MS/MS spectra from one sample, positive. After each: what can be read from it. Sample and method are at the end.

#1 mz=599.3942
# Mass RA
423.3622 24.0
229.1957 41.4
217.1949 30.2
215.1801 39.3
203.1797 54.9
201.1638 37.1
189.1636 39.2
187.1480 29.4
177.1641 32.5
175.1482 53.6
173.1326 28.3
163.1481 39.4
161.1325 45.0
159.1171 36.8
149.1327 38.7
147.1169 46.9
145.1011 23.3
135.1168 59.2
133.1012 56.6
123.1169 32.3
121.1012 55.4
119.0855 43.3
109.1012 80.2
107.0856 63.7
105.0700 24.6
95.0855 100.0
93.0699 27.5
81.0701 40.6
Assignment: Mass differences fit C6H8O6 to 423.3622. Tentatively soyasapogenol B 3-O-beta-glucuronide, CC1(C)CC(O)C2(C)CCC3(C)C(=CCC4C5(C)CCC(OC6OC(C(=O)O)C(O)C(O)C6O)C(C)(CO)C5CCC43C)C2C1 or a related isomer (C36H58O9, [M+H-2H2O]+). Observed at 331 s.
Candidates for C36H58O9 [M+H-2H2O]+, with the chance of each: soyasapogenol B 3-O-beta-glucuronide, CC1(C)CC(O)C2(C)CCC3(C)C(=CCC4C5(C)CCC(OC6OC(C(=O)O)C(O)C(O)C6O)C(C)(CO)C5CCC43C)C2C1, p=0.24; none of these, p=0.76

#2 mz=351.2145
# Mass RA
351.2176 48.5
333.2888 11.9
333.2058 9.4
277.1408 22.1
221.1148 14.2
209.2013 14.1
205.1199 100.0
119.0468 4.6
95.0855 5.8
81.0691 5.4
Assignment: Ion formula probably C18H32NaO5+. This ion alone may not settle the call. Observed at 331 s.

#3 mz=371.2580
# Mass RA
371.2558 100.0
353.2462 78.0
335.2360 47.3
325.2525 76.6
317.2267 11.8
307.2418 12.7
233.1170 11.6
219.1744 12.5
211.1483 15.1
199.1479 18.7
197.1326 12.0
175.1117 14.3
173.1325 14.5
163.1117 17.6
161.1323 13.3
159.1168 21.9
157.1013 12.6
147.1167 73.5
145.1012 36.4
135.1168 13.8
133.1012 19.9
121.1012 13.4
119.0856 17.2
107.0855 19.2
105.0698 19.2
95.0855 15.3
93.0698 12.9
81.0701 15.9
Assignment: Mass differences fit 2 H2O to 335.2360, CH2O2 to 325.2525, 3 H2O to 317.2267, CH2O2 + H2O to 307.2418. Small ions: 159.1168 C12H15+, 147.1167 C11H15+, 145.1012 C11H13+, 133.1012 C10H13+, 107.0855 C8H11+. No confident formula. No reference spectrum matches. Observed at 333 s.

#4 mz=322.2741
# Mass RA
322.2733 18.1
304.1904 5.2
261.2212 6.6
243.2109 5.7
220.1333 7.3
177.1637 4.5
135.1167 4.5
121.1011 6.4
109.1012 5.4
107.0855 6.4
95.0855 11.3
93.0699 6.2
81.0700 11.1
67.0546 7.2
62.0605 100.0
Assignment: Tentatively the lipid NAE 18:3 (C20H35NO2, [M+H]+). Observed at 333 s.

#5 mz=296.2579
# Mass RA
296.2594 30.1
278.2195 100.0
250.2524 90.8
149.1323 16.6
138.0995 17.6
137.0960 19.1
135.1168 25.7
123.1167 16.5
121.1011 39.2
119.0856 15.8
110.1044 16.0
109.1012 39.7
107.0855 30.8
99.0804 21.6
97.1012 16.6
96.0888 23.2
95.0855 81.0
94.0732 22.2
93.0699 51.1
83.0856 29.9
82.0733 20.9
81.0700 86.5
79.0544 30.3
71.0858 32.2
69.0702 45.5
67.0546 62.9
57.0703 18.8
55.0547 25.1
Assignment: Mass differences fit CH2O2 to 250.2524. Ion formula probably C18H34NO2+. Observed at 334 s.
Candidates for C18H33NO2 [M+H]+, with the chance of each: 2-aminooctadeca-9,12-dienoic acid, CCCCCC=CCC=CCCCCCCC(N)C(=O)O, p=0.06; none of these, p=0.94

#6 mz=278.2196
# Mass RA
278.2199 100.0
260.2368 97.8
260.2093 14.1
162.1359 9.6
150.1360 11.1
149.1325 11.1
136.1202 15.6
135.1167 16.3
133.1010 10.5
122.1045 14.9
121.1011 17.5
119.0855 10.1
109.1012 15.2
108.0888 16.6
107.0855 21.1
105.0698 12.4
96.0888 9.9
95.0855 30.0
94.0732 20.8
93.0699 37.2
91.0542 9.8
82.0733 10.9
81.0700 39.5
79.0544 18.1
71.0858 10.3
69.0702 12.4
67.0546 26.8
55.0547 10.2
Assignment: Mass differences fit H2O to 260.2093. The ion is C18H29O2+. What was isolated is the M+1 isotope of that ion. Observed at 334 s.

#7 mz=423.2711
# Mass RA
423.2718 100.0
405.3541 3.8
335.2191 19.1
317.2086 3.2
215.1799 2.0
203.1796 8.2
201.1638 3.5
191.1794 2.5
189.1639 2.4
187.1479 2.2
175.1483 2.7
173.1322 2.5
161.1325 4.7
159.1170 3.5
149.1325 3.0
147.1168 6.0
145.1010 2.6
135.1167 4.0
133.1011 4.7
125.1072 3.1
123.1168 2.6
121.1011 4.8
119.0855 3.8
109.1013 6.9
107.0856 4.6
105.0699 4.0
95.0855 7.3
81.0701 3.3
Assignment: Ion formula probably C22H40NaO6+. Observed at 335 s.

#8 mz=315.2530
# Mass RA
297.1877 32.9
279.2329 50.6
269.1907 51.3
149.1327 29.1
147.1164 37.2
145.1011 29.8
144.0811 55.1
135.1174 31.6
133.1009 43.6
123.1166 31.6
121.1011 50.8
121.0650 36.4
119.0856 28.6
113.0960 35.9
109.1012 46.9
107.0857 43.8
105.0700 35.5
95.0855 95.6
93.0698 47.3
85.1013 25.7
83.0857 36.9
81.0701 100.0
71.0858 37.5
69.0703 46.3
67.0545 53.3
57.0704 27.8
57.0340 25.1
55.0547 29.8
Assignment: Mass differences fit 2 H2O to 279.2329. Fragments: 95.0855 C7H11+, 81.0701 C6H9+. Ion C18H35O4+, likely [M+H]+ of C18H34O4; structure open. Observed at 335 s.

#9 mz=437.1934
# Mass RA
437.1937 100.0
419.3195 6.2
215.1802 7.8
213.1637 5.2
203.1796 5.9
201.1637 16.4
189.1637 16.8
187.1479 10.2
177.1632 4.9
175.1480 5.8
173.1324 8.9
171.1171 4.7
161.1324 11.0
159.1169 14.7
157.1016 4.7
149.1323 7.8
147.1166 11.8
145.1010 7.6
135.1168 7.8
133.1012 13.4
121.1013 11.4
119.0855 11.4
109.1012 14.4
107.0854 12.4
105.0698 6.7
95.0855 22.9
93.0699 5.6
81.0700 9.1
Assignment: Fragment formulas: 201.1637 C15H21+, 189.1637 C14H21+, 159.1169 C12H15+, 133.1012 C10H13+, 109.1012 C8H13+, 95.0855 C7H11+. Ion formula probably C24H30NaO6+. Observed at 336 s.

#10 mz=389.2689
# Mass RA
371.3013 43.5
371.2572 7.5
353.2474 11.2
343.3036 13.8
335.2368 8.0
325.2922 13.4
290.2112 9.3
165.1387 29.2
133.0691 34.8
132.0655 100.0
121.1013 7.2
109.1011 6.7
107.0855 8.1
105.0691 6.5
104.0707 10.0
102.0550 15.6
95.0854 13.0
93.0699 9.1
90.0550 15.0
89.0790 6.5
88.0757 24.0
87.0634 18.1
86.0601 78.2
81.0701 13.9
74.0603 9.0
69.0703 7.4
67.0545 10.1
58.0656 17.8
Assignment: Mass differences fit 2 H2O to 353.2474. Ion formula probably C24H37O4+. Observed at 338 s.

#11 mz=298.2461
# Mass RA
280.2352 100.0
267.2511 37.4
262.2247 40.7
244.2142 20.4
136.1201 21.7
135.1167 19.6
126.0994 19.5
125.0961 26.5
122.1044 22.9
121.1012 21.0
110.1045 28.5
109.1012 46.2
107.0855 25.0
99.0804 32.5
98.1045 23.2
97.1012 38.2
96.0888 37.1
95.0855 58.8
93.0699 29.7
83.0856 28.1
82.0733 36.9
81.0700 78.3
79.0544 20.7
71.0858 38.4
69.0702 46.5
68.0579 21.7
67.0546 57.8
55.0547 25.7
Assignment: Mass differences fit H2O to 280.2352, 2 H2O to 262.2247, 3 H2O to 244.2142. The ion is C18H33O3+. What was isolated is the M+1 isotope of that ion. Observed at 339 s.

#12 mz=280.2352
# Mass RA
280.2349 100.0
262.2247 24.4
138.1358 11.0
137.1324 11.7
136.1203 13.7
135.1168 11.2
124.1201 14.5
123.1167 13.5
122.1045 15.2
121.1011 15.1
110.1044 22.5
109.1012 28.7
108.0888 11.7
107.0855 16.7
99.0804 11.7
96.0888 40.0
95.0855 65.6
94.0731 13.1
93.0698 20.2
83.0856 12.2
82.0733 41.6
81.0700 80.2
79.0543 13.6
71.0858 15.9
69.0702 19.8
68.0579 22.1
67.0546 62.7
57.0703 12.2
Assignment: Mass differences fit H2O to 262.2247. The ion is C18H31O2+. Class: Fatty Acyls. What was isolated is the M+1 isotope of that ion. Observed at 339 s.

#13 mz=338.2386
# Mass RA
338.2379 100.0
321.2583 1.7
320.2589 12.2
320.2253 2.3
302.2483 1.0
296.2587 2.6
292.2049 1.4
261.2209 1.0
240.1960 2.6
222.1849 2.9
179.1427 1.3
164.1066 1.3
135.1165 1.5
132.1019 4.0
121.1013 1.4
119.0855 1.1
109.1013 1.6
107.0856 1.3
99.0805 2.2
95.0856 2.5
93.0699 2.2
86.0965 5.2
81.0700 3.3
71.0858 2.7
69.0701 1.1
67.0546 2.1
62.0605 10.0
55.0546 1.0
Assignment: Small ions: 132.1019 C6H14NO2+, 86.0965 C5H12N+, 81.0700 C6H9+, 71.0858 C5H11+, 62.0605 C2H8NO+. Often a marker: 86.0965 (leucine or isoleucine immonium); isomers are possible. No confident formula. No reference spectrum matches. Observed at 340 s.

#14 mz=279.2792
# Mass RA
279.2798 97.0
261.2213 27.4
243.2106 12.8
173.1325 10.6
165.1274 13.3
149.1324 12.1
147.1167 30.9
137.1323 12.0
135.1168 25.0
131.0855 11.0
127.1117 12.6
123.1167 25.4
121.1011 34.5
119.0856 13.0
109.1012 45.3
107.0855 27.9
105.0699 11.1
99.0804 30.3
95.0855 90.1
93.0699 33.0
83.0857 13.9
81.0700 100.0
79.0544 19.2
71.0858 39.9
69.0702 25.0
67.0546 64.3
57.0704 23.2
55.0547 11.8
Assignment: Assigned ions: 109.1012 C8H13+, 95.0855 C7H11+, 81.0700 C6H9+, 67.0546 C5H7+. Ion formula probably C18H35N2+. Observed at 341 s.

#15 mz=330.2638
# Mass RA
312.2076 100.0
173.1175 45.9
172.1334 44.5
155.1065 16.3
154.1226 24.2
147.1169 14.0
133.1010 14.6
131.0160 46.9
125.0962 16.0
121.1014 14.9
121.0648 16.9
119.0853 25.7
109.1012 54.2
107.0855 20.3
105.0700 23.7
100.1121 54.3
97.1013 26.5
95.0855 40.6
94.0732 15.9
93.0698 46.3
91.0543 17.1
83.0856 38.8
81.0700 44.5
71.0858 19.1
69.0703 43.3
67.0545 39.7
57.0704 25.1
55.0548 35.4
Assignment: Ion formula probably C18H36NO4+. Observed at 346 s.

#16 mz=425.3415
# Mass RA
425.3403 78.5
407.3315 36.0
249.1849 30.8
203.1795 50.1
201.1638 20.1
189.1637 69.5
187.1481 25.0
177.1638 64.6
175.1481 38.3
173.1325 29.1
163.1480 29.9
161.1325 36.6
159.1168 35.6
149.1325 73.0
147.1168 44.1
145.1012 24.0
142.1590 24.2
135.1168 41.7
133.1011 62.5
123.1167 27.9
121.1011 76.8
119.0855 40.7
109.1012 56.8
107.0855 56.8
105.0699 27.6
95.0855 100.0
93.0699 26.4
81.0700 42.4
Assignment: Mass differences fit H2O to 407.3315. Small ions: 149.1325 C11H17+, 133.1011 C10H13+, 109.1012 C8H13+, 107.0855 C8H11+, 95.0855 C7H11+. No confident formula. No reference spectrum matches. Observed at 348 s.

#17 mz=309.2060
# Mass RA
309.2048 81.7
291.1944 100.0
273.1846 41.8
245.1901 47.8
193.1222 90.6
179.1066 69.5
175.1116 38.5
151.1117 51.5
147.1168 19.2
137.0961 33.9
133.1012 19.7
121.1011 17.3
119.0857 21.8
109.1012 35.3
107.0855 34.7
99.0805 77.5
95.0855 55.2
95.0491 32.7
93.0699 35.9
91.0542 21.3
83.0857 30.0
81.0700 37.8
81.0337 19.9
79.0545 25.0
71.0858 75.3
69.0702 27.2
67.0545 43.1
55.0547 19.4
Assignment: Mass differences fit H2O to 291.1944, 2 H2O to 273.1846, CH2O2 + H2O to 245.1901. The ion is C18H29O4+. Observed at 348 s.

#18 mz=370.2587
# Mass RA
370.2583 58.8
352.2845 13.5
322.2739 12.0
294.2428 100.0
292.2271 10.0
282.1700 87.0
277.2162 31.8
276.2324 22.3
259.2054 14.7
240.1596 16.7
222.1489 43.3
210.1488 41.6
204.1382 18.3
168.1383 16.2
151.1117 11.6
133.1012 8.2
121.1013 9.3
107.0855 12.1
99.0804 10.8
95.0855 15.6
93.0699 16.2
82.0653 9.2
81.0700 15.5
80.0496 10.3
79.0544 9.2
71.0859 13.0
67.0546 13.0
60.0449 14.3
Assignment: Ion formula probably C20H36NO5+. This scan alone may not settle the call. Observed at 351 s.

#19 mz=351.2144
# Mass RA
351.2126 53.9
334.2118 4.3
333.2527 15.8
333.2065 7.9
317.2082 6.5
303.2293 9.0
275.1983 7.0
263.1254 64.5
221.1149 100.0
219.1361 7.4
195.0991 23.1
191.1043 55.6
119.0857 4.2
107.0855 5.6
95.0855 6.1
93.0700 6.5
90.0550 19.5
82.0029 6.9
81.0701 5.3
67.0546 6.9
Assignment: Ion formula probably C18H32NaO5+. This ion alone may not settle the call. Observed at 354 s.

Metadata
Source given for the study: environmental samples
MS platform: Q Exactive
Study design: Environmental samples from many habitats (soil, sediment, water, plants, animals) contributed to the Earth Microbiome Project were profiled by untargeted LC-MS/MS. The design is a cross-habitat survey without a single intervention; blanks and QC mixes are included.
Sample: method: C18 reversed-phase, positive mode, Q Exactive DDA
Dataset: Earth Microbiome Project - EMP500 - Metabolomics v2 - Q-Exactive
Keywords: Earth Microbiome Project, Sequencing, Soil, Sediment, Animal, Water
